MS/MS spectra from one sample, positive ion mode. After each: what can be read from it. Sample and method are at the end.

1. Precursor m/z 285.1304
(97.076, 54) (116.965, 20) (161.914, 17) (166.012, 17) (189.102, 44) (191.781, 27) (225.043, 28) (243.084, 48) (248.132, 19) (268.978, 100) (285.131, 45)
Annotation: Precursor loses C3H6 to 243.084. Formula: undetermined. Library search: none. Retention 3.2 min. Energy setting: 30.

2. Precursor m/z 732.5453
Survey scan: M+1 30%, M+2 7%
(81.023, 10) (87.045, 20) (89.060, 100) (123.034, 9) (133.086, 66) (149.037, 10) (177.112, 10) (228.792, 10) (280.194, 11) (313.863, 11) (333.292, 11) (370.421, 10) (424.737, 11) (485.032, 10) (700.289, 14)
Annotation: C36H78NO13+; most likely C36H74O13 as [M+NH4]+. No structure assigned. A better scan would help confirm this. Retention 3.2 min. Energy setting: 30.
Ranked candidates for C36H74O13 [M+NH4]+: 24% CCCCCCCCCCCCOCCOCCOCCOCCOCCOCCOCCOCCOCCOCCOCCOCCO; 3% CCCCCCCOCCOCCOCCOCCOCCOCCOCCOCCOCCOCCOCCOCCOCCCCC; 73% something else
Peak formulas, by exact mass: 87.045 C4H7O2+; 89.060 C4H9O2+; 133.086 C6H13O3+; 177.112 C8H17O4+

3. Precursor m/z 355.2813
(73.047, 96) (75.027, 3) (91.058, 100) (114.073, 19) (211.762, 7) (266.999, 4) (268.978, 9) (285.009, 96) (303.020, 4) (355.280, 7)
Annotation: Reads as siloxane background ion. The spectrum may be mixed. Retention 3.3 min. Energy setting: 30.

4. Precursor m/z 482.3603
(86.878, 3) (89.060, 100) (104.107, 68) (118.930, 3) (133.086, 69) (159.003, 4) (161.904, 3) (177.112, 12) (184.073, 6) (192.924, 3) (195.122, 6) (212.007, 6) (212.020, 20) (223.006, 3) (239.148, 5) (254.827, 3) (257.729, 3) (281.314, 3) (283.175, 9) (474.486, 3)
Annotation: C24H53NO6P+; most likely C24H52NO6P as [M+H]+. No structure assigned. The spectrum may be mixed. Retention 3.2 min. Energy setting: 30.
Peak formulas, by exact mass: 104.107 C5H14NO+; 184.073 C5H15NO4P+

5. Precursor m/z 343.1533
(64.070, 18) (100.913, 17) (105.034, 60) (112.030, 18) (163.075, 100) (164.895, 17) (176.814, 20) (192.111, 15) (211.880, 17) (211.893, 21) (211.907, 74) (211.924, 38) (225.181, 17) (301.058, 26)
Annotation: Likely Di(propylene glycol) dibenzoate, CC(COCC(C)OC(=O)c1ccccc1)OC(=O)c1ccccc1 or a close isomer (C20H22O5, [M+H]+). Much of the strong signal is not assigned to this ion. The spectrum may be mixed. Retention 3.2 min. Energy setting: 30.

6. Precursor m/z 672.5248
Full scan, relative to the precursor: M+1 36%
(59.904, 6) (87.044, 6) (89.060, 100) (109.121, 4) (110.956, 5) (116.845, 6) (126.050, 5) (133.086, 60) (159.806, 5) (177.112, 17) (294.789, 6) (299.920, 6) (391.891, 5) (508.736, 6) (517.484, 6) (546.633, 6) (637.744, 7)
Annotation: C34H74NO11+; most likely C34H70O11 as [M+NH4]+. No structure assigned. Likely class: Organooxygen compounds. A better scan would help confirm this. Retention 3.1 min. Energy setting: 30.
Ranked candidates for C34H70O11 [M+NH4]+: 25% CCCCCCCCCCCCCCOCCOCCOCCOCCOCCOCCOCCOCCOCCOCCO; 5% CCCCCCCCCCCCC(C)OCCOCCOCCOCCOCCOCCOCCOCCOCCOCCO (in silico); 70% something else
Peak formulas, by exact mass: 87.044 C4H7O2+; 89.060 C4H9O2+; 133.086 C6H13O3+; 177.112 C8H17O4+; 517.484 C31H65O5+

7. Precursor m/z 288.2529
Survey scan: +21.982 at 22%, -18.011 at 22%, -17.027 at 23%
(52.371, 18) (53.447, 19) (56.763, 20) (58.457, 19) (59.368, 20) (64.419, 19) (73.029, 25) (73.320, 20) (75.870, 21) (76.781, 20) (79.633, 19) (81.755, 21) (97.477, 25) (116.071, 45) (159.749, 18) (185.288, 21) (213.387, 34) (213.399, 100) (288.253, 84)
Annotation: The ion is C16H34NO3+. Much of the strong signal is not assigned to this ion. Retention 3.1 min. Energy setting: 30.

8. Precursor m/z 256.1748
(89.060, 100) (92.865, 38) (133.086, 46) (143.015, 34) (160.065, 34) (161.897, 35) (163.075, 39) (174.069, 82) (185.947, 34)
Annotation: The ion is C10H26NO6+. This ion alone may not settle the call. The spectrum may be mixed. Retention 3.1 min. Energy setting: 30.

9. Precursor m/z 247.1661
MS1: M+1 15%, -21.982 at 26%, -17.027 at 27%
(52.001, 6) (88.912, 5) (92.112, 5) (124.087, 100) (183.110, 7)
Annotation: The ion at 124.087 would be the monomer if this is a proton-bound dimer. By mass alone: 124.087 C6H10N3+. Formula candidates: C12H19N6+, score 0.25. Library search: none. Retention 3.3 min. Energy setting: 30.

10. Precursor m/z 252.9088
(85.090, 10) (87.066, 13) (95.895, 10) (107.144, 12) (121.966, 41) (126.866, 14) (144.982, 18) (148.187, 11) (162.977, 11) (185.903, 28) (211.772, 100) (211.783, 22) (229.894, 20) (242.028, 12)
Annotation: Reads as inorganic or metal-containing ion. Retention 3.3 min. Energy setting: 30.

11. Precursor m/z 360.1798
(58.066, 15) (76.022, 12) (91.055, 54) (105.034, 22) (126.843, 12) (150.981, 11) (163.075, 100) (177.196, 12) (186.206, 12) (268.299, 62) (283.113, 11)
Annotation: Best ion formula, uncertain: C20H26NO5+. This ion alone may not settle the call. The spectrum may be mixed. Retention 3.3 min. Energy setting: 30.
Peak formulas, by exact mass: 91.055 C7H7+; 105.034 C7H5O+; 163.075 C10H11O2+

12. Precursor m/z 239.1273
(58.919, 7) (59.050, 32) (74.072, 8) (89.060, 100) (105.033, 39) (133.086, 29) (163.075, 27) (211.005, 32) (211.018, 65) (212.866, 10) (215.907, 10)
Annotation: Best ion formula, uncertain: C13H19O4+. The spectrum may be mixed. Retention 3.3 min. Energy setting: 30.
Peak formulas, by exact mass: 59.050 C3H7O+; 89.060 C4H9O2+; 105.033 C7H5O+; 133.086 C6H13O3+; 163.075 C10H11O2+ loss of C3H8O2

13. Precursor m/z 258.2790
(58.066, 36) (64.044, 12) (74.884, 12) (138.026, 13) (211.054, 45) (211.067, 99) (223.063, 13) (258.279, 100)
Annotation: The ion is C16H36NO+. A better scan would help confirm this. The spectrum may be mixed. Retention 3.3 min. Energy setting: 30.

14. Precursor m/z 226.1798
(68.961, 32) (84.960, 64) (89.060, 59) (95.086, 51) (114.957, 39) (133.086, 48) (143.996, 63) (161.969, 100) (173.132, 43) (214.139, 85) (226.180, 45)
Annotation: Best ion formula, uncertain: C13H24NO2+. The call may need more than this one scan. Much of the strong signal is not assigned to this ion. The spectrum may be mixed. Retention 3.1 min. Energy setting: 30.

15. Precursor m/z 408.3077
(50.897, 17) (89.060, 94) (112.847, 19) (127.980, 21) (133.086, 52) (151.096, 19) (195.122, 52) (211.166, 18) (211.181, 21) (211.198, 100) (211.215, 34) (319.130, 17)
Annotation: By mass alone: 133.086 C6H13O3+, 89.060 C4H9O2+. Formula: undetermined. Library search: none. The spectrum may be mixed. Retention 3.1 min. Energy setting: 30.

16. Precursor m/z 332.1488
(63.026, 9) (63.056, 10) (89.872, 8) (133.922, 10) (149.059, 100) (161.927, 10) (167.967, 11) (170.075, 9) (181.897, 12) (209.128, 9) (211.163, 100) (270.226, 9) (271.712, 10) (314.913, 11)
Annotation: Best ion formula, uncertain: C18H22NO5+. The spectrum may be mixed. Retention 3.1 min. Energy setting: 30.

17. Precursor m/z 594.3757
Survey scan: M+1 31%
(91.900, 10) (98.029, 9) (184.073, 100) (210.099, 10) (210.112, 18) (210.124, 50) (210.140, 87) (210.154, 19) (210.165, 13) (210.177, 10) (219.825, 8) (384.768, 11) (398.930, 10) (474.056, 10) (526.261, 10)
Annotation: Best ion formula, uncertain: C29H57NO9P+. Retention 3.3 min. Energy setting: 30.
Peak formulas, by exact mass: 184.073 C5H15NO4P+; 210.112 C11H16NO3+

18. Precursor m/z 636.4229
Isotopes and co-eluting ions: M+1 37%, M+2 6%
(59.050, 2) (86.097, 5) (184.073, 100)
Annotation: C32H63NO9P+; most likely C32H62NO9P as [M+H]+. No structure assigned. Retention 3.1 min. Energy setting: 30.
Peak formulas, by exact mass: 86.097 C5H12N+; 184.073 C5H15NO4P+

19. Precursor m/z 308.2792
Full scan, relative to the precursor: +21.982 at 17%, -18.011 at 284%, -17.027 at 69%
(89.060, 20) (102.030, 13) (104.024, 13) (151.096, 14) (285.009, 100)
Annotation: Best ion formula, uncertain: C16H38NO4+. This ion alone may not settle the call. Much of the strong signal is not assigned to this ion. Retention 3.1 min. Energy setting: 30.

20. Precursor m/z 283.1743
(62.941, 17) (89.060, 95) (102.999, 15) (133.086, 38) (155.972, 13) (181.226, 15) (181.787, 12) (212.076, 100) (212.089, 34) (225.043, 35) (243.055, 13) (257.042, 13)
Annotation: Best ion formula, uncertain: C12H27O7+. A better scan would help confirm this. Much of the strong signal is not assigned to this ion. The spectrum may be mixed. Retention 3.3 min. Energy setting: 30.

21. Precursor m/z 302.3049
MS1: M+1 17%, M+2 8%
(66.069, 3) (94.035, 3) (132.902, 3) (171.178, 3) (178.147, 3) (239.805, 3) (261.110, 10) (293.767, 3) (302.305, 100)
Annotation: Best ion formula, uncertain: C18H40NO2+. Retention 3.1 min. Energy setting: 30.

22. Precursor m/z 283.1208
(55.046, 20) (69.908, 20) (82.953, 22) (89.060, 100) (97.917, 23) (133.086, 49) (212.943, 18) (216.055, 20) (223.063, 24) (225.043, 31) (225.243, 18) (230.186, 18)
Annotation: By mass alone: 133.086 C6H13O3+, 89.060 C4H9O2+. Formula: undetermined. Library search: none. The spectrum may be mixed. Retention 3.3 min. Energy setting: 30.

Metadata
Mass spectrometer: Thermo Q Exactive HF-X Orbitrap
This injection: run type: pooled QC; method: reversed phase C30, polarity switching; sample source: Plasma VLDL Fraction; material: Blood (plasma); chromatography: Reversed phase; Thermo Accucore C30 (150 x 2.1 mm, 2.6 µm); sec fraction: QC Pool
Study: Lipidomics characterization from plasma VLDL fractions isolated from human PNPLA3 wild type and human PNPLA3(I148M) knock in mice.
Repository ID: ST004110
